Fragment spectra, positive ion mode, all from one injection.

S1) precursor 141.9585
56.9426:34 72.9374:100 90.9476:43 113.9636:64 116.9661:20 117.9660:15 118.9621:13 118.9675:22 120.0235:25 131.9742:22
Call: Reads as inorganic or metal-containing ion. Confidence 0.80. tR 572 s.

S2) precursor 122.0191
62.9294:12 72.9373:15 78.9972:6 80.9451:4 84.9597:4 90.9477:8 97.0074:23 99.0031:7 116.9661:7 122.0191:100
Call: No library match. No confident formula. tR 566 s.

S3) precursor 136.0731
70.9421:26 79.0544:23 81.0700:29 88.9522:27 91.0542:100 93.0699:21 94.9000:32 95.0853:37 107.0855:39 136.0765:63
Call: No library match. No confident formula. tR 620 s.

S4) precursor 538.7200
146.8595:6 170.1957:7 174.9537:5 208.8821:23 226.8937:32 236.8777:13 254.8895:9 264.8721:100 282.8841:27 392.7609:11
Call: Reads as inorganic or metal-containing ion. Confidence 0.80. tR 361 s.

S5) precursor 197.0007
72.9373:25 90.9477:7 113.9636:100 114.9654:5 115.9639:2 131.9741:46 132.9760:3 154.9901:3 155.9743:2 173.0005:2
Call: Reads as inorganic or metal-containing ion. Confidence 0.80. tR 371 s.

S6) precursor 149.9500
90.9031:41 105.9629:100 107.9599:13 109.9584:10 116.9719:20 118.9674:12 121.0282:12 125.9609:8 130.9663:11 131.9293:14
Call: Reads as inorganic or metal-containing ion. Confidence 0.80. tR 368 s.

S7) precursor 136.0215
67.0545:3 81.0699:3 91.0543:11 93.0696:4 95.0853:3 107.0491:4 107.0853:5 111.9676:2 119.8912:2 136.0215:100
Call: Reads as inorganic or metal-containing ion. A better scan would help confirm this. Confidence 0.76. tR 613 s.

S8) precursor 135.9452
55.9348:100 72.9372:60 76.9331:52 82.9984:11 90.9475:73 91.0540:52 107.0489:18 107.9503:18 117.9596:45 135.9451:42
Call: Reads as inorganic or metal-containing ion. Confidence 0.80. tR 465 s.

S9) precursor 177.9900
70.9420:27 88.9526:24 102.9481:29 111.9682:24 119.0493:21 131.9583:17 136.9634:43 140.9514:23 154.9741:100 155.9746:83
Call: Reads as inorganic or metal-containing ion. Confidence 0.80. tR 372 s.

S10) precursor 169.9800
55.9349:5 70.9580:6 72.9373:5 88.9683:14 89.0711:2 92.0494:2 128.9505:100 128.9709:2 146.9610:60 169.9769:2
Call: Reads as inorganic or metal-containing ion. Confidence 0.80. tR 419 s.

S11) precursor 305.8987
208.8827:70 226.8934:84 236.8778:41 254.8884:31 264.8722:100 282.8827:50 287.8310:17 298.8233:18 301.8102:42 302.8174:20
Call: Reads as inorganic or metal-containing ion. Confidence 0.80. tR 360 s.

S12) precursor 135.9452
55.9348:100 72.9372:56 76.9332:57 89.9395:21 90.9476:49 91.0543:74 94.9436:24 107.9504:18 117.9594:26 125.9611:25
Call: Reads as inorganic or metal-containing ion. Confidence 0.80. tR 530 s.

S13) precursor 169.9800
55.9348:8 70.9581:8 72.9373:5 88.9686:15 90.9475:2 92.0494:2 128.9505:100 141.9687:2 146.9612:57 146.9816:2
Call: Reads as inorganic or metal-containing ion. Confidence 0.80. tR 482 s.

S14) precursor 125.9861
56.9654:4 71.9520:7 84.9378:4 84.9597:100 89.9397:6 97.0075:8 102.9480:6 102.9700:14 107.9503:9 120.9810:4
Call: Reads as inorganic or metal-containing ion. Confidence 0.80. tR 522 s.

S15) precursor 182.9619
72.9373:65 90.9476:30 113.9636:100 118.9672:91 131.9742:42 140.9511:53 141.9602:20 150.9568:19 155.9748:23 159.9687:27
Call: Reads as inorganic or metal-containing ion. Confidence 0.80. tR 388 s.

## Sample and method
MS platform: Q Exactive
Method: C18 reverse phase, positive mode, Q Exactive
Run type: blank
Dataset: ONR Primary - Stool
Repository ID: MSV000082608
